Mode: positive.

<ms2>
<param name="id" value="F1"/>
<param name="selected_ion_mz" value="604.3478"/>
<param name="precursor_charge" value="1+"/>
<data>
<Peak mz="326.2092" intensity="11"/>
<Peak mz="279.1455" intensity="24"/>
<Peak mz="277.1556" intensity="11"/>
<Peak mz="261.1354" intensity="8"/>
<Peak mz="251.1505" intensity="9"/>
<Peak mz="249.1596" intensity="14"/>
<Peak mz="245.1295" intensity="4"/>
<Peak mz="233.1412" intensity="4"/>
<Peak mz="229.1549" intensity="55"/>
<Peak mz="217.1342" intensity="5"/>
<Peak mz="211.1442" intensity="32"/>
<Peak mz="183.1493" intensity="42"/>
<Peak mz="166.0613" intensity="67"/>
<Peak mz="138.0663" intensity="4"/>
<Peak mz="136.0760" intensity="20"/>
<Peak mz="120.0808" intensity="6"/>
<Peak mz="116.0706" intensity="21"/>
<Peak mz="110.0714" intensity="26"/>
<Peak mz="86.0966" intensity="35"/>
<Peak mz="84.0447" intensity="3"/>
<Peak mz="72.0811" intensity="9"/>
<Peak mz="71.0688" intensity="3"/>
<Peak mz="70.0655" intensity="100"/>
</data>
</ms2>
Ion C29H46N7O7+, likely [M+H]+ of C29H45N7O7; structure open. This scan alone may not settle the call. Retention time: 371 s.
Annotated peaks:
279.1455: C13H19N4O3+
277.1556: C15H21N2O3+
261.1354: C13H17N4O2+
251.1505: C12H19N4O2+
249.1596: C14H21N2O2+
245.1295: C14H17N2O2+
229.1549: C11H21N2O3+
217.1342: C13H17N2O+
211.1442: C11H19N2O2+
183.1493: C10H19N2O+
166.0613: C7H8N3O2+
138.0663: C6H8N3O+
136.0760: C8H10NO+
120.0808: C8H10N+
116.0706: C5H10NO2+
110.0714: C5H8N3+
86.0966: C5H12N+
72.0811: C4H10N+
70.0655: C4H8N+

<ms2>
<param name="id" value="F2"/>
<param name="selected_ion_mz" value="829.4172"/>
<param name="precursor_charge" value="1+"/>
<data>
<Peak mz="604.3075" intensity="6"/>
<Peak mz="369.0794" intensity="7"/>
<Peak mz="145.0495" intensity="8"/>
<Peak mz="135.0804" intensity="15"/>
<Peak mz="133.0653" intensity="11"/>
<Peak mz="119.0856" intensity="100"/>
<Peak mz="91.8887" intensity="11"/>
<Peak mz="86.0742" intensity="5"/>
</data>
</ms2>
Best ion formula, uncertain: C48H61O12+. Retention time: 672 s.
Chance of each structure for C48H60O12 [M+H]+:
0.16 CCCCOc1cc(OC)c(-c2c(C)c(-c3cc(C(=O)OC)c(OCCCC)cc3OC)c(C)c(-c3c(C)c(C(=O)O)c(OCCCC)c(C)c3OC)c2C)cc1C(=O)O
0.04 CCCCOc1cc(OC)c(-c2c(C)c(-c3cc(C(=O)OC)c(OCCCC)cc3OC)c(C)c(-c3cc(C(=O)OC)c(OCCCC)cc3OC)c2C)cc1C(=O)OC
0.80 something else
Annotated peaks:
145.0495: C6H9O4+
135.0804: C9H11O+
133.0653: C9H9O+
119.0856: C9H11+

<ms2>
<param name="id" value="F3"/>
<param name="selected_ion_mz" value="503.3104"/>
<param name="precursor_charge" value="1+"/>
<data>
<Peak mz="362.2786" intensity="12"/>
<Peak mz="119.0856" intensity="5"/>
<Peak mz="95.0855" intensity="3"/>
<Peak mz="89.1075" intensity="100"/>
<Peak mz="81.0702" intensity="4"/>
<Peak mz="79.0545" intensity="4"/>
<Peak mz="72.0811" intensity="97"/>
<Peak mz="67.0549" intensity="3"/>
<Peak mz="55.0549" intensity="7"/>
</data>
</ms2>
Low-mass fragments fit 119.0856 C9H11+, 89.1075 C4H13N2+, 72.0811 C4H10N+, 55.0549 C4H7+. Retention time: 678 s.

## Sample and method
Source given for the study: 818|Bacteroides thetaiotaomicron
Instrument: Q Exactive
Treatment: Mayonnaise extract
Extract: C18 SPE, methanol-water (1:1)
Method: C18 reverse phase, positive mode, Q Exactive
Medium: PSB
Time: 72 h
Dataset: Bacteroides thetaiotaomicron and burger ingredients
